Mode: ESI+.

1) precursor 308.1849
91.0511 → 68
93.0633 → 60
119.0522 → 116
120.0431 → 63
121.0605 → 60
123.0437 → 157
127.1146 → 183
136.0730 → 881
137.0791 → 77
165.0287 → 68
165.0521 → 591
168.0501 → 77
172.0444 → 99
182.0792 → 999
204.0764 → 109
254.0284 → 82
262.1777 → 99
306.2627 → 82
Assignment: Ion formula C17H26NO4+; adduct and structure open. This scan alone may not settle the call. Some main peaks are unassigned, so the spectrum may be mixed. Observed at 193 s.

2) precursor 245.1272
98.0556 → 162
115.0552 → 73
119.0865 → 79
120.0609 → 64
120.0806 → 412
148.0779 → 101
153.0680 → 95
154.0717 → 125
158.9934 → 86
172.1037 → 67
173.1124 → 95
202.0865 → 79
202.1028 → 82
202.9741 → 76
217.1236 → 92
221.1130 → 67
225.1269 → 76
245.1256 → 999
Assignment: Tentatively cyclo(L-Phe-D-Pro), O=C1NC(Cc2ccccc2)C(=O)N2CCCC12 or a related isomer (C14H16N2O2, [M+H]+). Observed at 194 s.

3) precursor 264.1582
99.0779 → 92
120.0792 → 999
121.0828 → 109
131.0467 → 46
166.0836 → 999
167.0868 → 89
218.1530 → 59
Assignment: Ion formula C15H22NO3+; adduct and structure open. This scan alone may not settle the call. Some main peaks are unassigned, so the spectrum may be mixed. Observed at 195 s.

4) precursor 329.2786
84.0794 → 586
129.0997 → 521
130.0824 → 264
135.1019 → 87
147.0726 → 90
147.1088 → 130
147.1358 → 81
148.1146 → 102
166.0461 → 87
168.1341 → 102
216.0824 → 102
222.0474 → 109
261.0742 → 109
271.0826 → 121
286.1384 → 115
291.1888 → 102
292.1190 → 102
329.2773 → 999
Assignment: Tentatively Lys-C12:0, CCCCCCCCCCCC(=O)NC(CCCCN)C(=O)O or a related isomer (C18H36N2O3, [M+H]+). Some main peaks are unassigned, so the spectrum may be mixed. Observed at 195 s.

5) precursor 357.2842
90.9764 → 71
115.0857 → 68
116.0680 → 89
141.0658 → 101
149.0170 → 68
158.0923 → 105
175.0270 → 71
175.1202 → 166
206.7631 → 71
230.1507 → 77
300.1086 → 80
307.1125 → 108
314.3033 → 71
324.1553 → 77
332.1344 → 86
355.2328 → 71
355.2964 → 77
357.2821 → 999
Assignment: Ion formula probably C18H37N4O3+. This scan alone may not settle the call. Observed at 199 s.

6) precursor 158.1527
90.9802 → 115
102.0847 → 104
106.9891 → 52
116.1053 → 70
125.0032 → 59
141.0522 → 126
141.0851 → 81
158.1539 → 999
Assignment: Ion formula probably C9H20NO+. This scan alone may not settle the call. Observed at 201 s.

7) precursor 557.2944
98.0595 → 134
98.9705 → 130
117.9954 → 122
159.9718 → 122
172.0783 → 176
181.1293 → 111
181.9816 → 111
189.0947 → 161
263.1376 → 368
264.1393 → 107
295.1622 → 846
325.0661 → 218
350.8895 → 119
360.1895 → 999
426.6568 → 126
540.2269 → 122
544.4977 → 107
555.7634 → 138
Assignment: Ion formula probably C29H41N4O7+. This scan alone may not settle the call. Observed at 204 s.
Annotated peaks: 360.1895 C19H26N3O4+; 325.0661 C16H11N3O5+•; 263.1376 C14H19N2O3+; 181.1293 C5H17N4O3+; 98.0595 C5H8NO+

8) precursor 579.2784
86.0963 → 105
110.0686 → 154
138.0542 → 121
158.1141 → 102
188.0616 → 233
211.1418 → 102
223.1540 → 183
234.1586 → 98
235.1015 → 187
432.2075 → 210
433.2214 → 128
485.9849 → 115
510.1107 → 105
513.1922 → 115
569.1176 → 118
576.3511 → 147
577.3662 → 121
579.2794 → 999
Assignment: C29H40N4NaO7+; most likely C29H40N4O7 as [M+Na]+. No structure assigned. Another ion of the same compound would help confirm this. Observed at 204 s.
Annotated peaks: 579.2794 C29H40N4NaO7+ precursor; 432.2075 C20H31N3NaO6+; 211.1418 C9H20N2NaO2+; 188.0616 C15H8+•; 138.0542 C7H8NO2+; 110.0686 C3H9N3Na+; 86.0963 C5H12N+

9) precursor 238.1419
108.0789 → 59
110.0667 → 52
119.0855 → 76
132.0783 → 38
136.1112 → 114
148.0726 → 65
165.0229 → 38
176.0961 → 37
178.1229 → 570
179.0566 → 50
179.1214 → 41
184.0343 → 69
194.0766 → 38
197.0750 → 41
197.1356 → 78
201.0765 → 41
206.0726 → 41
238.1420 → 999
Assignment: C13H20NO3+; most likely C13H19NO3 as [M+H]+. No structure assigned. This scan alone may not settle the call. Observed at 205 s.
Annotated peaks: 238.1420 C13H20NO3+ precursor; 178.1229 C11H16NO+ (loss of C2H4O2); 136.1112 C9H14N+; 119.0855 C9H11+

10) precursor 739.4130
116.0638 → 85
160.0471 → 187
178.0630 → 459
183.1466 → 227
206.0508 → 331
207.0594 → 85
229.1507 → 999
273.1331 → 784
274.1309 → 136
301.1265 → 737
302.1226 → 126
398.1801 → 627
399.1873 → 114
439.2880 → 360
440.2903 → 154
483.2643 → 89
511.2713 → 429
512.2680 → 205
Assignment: C37H55N8O8+; most likely C37H54N8O8 as [M+H]+. No structure assigned. This scan alone may not settle the call. Observed at 205 s.
Annotated peaks: 512.2680 C23H38N5O8+; 178.0630 C10H10O3+•

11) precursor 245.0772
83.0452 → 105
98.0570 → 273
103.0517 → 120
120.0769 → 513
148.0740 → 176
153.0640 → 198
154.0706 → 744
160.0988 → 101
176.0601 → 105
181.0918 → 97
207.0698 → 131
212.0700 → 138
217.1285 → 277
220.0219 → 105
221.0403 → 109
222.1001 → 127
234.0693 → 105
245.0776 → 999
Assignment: Ion formula probably C12H14NaO4+. This scan alone may not settle the call. Observed at 213 s.

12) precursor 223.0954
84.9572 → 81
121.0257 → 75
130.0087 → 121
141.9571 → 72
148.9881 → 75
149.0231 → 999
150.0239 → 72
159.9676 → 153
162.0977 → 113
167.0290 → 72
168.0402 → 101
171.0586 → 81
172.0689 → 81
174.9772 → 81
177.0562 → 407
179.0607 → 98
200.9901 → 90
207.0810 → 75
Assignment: Likely Diethyl phthalate, CCOC(=O)c1ccccc1C(=O)OCC (C12H14O4, [M+H]+). This scan alone may not settle the call. Observed at 213 s.
Ranked candidates for C12H14O4 [M+H]+: 78% Diethyl phthalate, CCOC(=O)c1ccccc1C(=O)OCC; 22% not listed
Annotated peaks: 168.0402 C8H8O4+•; 149.0231 C8H5O3+ (loss of C4H10O)

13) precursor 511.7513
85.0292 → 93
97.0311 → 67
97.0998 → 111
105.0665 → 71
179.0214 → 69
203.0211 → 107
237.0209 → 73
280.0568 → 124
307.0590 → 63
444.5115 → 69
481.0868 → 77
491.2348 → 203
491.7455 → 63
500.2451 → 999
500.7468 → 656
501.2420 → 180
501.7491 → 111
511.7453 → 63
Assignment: Low-mass fragments fit 97.0998 C7H13+, 85.0292 C4H5O2+. Observed at 214 s.

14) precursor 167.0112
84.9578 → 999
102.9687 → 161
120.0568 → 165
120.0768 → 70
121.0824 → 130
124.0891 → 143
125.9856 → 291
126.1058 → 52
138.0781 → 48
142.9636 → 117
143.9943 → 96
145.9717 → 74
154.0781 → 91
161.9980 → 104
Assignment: Likely inorganic or metal-containing ion. Observed at 215 s.

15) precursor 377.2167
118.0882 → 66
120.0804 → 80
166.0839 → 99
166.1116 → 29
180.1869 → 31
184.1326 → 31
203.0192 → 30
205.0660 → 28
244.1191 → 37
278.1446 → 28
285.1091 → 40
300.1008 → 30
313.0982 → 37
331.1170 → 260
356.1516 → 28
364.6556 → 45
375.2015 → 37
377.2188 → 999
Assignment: Ion formula probably C22H30N2NaO2+. Another ion of the same compound would help confirm this. Observed at 216 s.

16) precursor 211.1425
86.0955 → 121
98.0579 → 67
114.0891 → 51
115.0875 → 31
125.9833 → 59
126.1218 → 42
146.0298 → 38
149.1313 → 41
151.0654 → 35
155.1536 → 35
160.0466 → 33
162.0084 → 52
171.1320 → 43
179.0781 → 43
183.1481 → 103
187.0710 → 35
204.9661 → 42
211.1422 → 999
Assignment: Ion formula C11H19N2O2+; adduct and structure open. This scan alone may not settle the call. Observed at 222 s.

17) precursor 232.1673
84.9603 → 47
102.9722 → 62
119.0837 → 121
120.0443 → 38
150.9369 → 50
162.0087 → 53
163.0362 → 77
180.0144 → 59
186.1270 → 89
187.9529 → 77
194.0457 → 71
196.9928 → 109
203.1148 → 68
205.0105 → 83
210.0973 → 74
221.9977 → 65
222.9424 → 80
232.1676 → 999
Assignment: Ion formula probably C13H23NNaO+. Another ion of the same compound would help confirm this. Observed at 222 s.

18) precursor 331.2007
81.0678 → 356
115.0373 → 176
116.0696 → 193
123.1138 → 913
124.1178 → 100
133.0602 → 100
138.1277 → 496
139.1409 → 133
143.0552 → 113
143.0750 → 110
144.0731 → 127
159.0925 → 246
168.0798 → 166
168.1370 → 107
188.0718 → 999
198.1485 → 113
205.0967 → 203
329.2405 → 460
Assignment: Ion formula C19H27N2O3+; adduct and structure open. This scan alone may not settle the call. Observed at 222 s.

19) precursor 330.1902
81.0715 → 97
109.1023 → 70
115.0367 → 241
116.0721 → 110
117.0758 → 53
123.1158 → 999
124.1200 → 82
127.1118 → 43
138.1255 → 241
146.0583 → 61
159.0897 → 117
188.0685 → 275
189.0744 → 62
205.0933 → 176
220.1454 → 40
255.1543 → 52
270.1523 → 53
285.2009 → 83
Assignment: Ion formula probably C16H28NO6+. Observed at 223 s.
Annotated peaks: 127.1118 C8H15O+; 123.1158 C9H15+

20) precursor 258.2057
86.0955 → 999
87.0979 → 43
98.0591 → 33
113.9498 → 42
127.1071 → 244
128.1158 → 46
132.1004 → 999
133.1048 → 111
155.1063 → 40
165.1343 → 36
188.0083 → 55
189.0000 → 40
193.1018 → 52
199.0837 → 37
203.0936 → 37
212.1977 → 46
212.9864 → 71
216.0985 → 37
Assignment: C14H28NO3+; most likely C14H27NO3 as [M+H]+. No structure assigned. Likely class: Carboxylic acids and derivatives. This scan alone may not settle the call. Observed at 223 s.
Annotated peaks: 155.1063 C9H15O2+; 132.1004 C6H14NO2+; 86.0955 C5H12N+

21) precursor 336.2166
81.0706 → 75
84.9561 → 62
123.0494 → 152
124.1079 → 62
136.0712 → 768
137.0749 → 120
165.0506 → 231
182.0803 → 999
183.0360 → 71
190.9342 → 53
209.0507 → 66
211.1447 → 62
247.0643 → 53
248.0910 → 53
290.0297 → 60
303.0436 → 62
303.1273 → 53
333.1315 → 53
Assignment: Likely C10:0 N-Acyl Tyrosine, CCCCCCCCCC(=O)NC(Cc1ccc(O)cc1)C(=O)O or a close isomer (C19H29NO4, [M+H]+). Some main peaks are unassigned, so the spectrum may be mixed. Observed at 225 s.

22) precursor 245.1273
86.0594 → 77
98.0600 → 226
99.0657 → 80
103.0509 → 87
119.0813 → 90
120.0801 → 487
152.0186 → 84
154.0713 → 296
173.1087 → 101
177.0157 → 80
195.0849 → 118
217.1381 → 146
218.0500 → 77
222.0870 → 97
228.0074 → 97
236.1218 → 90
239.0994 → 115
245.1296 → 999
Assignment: C14H17N2O2+; most likely C14H16N2O2 as [M+H]+. No structure assigned. Observed at 226 s.

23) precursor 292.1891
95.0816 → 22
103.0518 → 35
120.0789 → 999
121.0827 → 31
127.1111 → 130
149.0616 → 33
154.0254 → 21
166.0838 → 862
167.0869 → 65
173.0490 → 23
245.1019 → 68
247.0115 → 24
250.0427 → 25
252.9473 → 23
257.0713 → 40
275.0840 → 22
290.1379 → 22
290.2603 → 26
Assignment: Ion formula C17H26NO3+; adduct and structure open. This scan alone may not settle the call. Observed at 229 s.
Annotated peaks: 127.1111 C8H15O+

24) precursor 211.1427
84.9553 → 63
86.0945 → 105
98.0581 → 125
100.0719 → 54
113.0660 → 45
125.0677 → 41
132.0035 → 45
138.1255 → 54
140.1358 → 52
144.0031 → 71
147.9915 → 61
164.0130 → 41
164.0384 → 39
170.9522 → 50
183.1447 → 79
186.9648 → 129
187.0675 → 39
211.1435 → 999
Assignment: Ion formula C11H19N2O2+; adduct and structure open. This scan alone may not settle the call. Observed at 255 s.

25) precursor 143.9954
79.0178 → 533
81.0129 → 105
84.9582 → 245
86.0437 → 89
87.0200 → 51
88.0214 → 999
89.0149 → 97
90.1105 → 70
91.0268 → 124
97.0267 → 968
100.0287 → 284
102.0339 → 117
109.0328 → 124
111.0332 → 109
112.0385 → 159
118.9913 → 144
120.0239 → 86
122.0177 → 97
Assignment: Low-mass fragments fit 79.0178 C5H3O+. Observed at 264 s.

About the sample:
Acquired on: maXis
Study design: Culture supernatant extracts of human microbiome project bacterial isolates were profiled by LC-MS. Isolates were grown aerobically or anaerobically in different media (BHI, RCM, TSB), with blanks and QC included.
This injection: run type: blank; method: C18 reverse phase, positive ESI, maXis Impact HD
Study: HMP cultures full set
Repository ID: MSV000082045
